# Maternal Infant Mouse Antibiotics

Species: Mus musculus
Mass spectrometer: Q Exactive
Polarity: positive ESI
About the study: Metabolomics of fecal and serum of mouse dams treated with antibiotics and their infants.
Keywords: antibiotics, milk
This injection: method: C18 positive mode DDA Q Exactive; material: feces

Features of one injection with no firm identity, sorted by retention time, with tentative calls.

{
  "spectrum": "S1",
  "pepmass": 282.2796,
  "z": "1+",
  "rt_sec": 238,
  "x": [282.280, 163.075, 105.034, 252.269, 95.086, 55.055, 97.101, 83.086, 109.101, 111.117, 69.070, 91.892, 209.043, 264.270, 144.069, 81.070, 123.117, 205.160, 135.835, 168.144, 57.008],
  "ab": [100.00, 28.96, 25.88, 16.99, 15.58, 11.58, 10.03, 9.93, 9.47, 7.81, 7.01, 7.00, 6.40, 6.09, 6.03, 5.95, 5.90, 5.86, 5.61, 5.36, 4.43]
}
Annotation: The ion is C18H36NO+. Confidence 0.92.
Assigned peaks: 282.280 C18H36NO+ (precursor) | 264.270 C18H34N+ loss of H2O | 252.269 C17H34N+ loss of CH2O | 123.117 C9H15+ loss of C9H21NO | 111.117 C8H15+ loss of C10H21NO | 109.101 C8H13+ loss of C10H23NO | 97.101 C7H13+ loss of C11H23NO | 95.086 C7H11+ loss of C11H25NO | 83.086 C6H11+ loss of C12H25NO | 81.070 C6H9+ | 69.070 C5H9+ | 55.055 C4H7+

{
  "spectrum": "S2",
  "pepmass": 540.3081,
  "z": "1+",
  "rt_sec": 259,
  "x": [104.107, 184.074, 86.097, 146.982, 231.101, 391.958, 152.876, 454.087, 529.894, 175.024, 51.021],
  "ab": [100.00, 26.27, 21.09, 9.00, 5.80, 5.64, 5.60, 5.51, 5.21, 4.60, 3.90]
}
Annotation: C26H48NNaO7P+; most likely C26H48NO7P as [M+Na]+. No structure assigned. Likely class: Glycerophospholipids. Confidence 0.95.
Assigned peaks: 231.101 C14H15O3+ | 146.982 C2H5NaO4P+ | 104.107 C5H14NO+ | 86.097 C5H12N+

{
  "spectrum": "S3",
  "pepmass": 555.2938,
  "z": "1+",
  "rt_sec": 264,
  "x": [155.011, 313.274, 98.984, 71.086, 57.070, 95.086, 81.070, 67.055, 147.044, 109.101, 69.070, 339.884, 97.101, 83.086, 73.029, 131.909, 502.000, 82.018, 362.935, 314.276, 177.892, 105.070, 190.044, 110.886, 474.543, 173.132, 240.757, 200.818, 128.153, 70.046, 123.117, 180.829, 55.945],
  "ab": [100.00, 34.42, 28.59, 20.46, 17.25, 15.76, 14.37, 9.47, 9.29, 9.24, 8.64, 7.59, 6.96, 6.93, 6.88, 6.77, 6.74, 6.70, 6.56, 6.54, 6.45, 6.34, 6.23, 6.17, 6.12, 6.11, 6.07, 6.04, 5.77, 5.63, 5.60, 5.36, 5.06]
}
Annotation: Tentatively the lipid LPI 16:0 (C25H49O12P, [M+H-H2O]+). Confidence 0.60.
Assigned peaks: 313.274 C19H37O3+ | 173.132 C13H17+ | 155.011 C3H8O5P+ | 147.044 C9H7O2+ | 123.117 C9H15+ | 109.101 C8H13+ | 105.070 C8H9+ | 98.984 H4O4P+ | 97.101 C7H13+ | 95.086 C7H11+ | 83.086 C6H11+ | 81.070 C6H9+ | 73.029 C3H5O2+ | 71.086 C5H11+ | 69.070 C5H9+ | 67.055 C5H7+ | 57.070 C4H9+

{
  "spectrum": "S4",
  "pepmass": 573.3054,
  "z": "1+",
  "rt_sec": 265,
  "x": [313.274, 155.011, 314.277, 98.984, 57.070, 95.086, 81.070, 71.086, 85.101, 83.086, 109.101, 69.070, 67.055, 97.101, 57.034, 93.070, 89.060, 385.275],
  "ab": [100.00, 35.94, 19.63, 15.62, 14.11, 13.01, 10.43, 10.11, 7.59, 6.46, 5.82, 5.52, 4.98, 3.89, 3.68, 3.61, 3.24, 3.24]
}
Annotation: Likely the lipid LPI 16:0 (C25H49O12P, [M+H]+). Confidence 0.77.
Assigned peaks: 313.274 C19H37O3+ | 155.011 C3H8O5P+ | 109.101 C8H13+ | 98.984 H4O4P+ | 95.086 C7H11+ | 85.101 C6H13+ | 83.086 C6H11+ | 81.070 C6H9+ | 71.086 C5H11+ | 69.070 C5H9+ | 67.055 C5H7+ | 57.070 C4H9+

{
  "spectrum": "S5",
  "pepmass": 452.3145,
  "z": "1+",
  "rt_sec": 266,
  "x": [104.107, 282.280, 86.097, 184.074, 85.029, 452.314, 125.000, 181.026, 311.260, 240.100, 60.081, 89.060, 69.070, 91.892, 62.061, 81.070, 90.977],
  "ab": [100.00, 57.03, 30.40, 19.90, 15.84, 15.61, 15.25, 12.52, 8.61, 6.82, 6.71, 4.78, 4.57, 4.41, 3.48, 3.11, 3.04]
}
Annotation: C22H47NO6P+; most likely C22H46NO6P as [M+H]+. No structure assigned. Likely class: Glycerophospholipids. Confidence 0.93.
Assigned peaks: 452.314 C22H47NO6P+ (precursor) | 282.280 C18H36NO+ loss of C4H11O5P | 240.100 C8H19NO5P+ | 184.074 C5H15NO4P+ | 181.026 C5H10O5P+ | 125.000 C2H6O4P+ | 104.107 C5H14NO+ | 86.097 C5H12N+ | 85.029 C4H5O2+ | 69.070 C5H9+ | 60.081 C3H10N+

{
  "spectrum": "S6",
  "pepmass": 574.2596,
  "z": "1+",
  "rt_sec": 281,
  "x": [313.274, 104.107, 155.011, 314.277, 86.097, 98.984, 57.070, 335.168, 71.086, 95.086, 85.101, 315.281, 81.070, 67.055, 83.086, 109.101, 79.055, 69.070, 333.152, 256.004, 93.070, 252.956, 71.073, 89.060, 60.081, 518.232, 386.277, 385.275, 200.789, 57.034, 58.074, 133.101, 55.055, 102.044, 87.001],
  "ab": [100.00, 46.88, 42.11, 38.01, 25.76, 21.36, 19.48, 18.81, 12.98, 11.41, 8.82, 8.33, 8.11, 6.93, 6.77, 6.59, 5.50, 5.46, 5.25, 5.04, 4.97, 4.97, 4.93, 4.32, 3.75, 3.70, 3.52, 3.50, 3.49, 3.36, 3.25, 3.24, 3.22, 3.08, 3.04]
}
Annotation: Low-mass fragments fit 109.101 C8H13+, 104.107 C5H14NO+, 95.086 C7H11+, 86.097 C5H12N+, 85.101 C6H13+, 83.086 C6H11+, 81.070 C6H9+, 79.055 C6H7+, 71.086 C5H11+, 69.070 C5H9+, 67.055 C5H7+, 57.070 C4H9+.

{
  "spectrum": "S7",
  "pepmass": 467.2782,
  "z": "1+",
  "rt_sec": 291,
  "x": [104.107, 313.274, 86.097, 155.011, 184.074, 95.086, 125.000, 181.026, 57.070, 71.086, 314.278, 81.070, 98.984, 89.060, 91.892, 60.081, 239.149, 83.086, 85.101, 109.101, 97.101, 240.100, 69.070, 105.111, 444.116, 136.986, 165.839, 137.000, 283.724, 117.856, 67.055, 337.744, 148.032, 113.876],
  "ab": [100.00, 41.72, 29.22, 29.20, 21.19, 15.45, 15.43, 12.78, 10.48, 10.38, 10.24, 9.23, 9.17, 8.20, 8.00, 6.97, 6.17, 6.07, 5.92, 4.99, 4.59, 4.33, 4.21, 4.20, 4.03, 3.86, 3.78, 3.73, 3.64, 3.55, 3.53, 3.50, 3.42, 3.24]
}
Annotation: Low-mass fragments fit 104.107 C5H14NO+, 95.086 C7H11+, 89.060 C4H9O2+, 86.097 C5H12N+, 85.101 C6H13+, 83.086 C6H11+, 81.070 C6H9+, 71.086 C5H11+, 60.081 C3H10N+, 57.070 C4H9+.

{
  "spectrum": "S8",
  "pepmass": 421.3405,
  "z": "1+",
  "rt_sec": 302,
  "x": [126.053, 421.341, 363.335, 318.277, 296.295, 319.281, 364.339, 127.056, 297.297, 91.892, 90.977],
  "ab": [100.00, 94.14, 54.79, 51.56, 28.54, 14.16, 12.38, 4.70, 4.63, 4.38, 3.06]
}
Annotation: Likely pendecamaine, CCCCCCCCCCCCCCCC(=O)NCCC[N+](C)(C)CC(=O)[O-] or a close isomer (C23H46N2O3, [M+Na]+). Confidence 0.76.
Candidates for C23H46N2O3 [M+Na]+, with the chance of each: pendecamaine, CCCCCCCCCCCCCCCC(=O)NCCC[N+](C)(C)CC(=O)[O-] 0.76 | none of these 0.24
Assigned peaks: 421.341 C23H46N2NaO3+ (precursor) | 363.335 C21H44N2NaO+ loss of C2H2O2 | 318.277 C19H37NNaO+ loss of C4H9NO2 | 296.295 C19H38NO+ loss of C4H8NNaO2 | 126.053 C4H9NNaO2+

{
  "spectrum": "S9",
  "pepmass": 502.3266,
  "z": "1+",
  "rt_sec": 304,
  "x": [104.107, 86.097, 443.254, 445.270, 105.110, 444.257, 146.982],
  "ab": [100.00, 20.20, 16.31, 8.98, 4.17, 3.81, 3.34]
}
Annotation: C24H50NNaO6P+; most likely C24H50NO6P as [M+Na]+. No structure assigned. Likely class: Glycerophospholipids. Confidence 0.98.
Assigned peaks: 445.270 C21H43NaO6P+ loss of C3H7N | 443.254 C21H41NaO6P+ loss of C3H9N | 104.107 C5H14NO+ | 86.097 C5H12N+

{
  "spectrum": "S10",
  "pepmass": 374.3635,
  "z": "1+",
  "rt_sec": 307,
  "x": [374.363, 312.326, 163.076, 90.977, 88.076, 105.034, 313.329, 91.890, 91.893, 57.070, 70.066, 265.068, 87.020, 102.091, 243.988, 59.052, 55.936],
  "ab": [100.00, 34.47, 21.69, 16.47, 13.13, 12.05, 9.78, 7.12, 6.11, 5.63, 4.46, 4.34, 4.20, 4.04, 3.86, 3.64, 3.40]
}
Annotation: Best ion formula, uncertain: C22H48NO3+.

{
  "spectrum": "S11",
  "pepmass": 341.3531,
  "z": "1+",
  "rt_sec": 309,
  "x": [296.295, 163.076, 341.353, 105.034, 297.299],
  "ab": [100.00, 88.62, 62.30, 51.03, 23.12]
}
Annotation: C21H45N2O+; most likely C21H44N2O as [M+H]+. No structure assigned.

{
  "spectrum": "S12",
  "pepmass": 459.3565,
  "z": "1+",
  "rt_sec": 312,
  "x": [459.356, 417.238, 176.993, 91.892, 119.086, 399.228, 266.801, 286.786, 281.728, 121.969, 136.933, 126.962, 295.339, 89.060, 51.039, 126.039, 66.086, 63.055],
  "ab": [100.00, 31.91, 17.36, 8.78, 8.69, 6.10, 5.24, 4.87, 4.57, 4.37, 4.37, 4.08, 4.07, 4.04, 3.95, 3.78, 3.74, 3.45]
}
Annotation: Low-mass fragments fit 119.086 C9H11+, 89.060 C4H9O2+.

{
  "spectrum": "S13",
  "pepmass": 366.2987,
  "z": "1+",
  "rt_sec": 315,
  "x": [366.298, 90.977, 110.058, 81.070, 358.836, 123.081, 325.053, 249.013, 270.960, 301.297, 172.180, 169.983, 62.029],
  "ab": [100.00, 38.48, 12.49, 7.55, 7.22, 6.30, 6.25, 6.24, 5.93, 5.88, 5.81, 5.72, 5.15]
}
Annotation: The ion is C20H41NNaO3+. This ion alone may not settle the call.

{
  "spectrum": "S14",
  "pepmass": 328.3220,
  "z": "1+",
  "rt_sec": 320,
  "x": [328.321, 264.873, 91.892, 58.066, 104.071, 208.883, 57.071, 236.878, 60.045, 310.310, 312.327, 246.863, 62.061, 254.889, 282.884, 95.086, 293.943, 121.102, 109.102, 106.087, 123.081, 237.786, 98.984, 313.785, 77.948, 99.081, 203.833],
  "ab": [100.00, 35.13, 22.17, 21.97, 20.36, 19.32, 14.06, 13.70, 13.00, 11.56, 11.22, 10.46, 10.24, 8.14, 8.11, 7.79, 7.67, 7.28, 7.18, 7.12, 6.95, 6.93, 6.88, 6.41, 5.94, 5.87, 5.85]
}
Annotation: Best ion formula, uncertain: C20H42NO2+.

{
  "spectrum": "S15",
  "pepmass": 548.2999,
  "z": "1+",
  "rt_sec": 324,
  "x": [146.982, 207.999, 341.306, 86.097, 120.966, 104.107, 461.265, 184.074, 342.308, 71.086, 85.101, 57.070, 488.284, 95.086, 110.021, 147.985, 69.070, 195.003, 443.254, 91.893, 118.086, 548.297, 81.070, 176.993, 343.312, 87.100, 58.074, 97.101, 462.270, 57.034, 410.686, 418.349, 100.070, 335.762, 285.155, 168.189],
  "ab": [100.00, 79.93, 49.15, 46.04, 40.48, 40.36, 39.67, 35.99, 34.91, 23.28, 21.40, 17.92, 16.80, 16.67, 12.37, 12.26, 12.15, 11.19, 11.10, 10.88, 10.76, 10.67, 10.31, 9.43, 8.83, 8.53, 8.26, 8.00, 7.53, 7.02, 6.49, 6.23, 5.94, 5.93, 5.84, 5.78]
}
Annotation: Low-mass fragments fit 118.086 C5H12NO2+, 104.107 C5H14NO+, 97.101 C7H13+, 95.086 C7H11+, 86.097 C5H12N+, 85.101 C6H13+, 81.070 C6H9+, 71.086 C5H11+, 69.070 C5H9+, 57.070 C4H9+, 57.034 C3H5O+.

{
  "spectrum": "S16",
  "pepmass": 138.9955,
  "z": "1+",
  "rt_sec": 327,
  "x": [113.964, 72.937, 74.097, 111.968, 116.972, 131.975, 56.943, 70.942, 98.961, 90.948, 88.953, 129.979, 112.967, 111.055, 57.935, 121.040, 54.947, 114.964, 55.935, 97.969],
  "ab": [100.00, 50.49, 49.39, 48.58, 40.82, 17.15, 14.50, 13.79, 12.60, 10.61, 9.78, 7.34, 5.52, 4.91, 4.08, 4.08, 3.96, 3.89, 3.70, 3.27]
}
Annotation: Likely inorganic or metal-containing ion. Confidence 0.80.
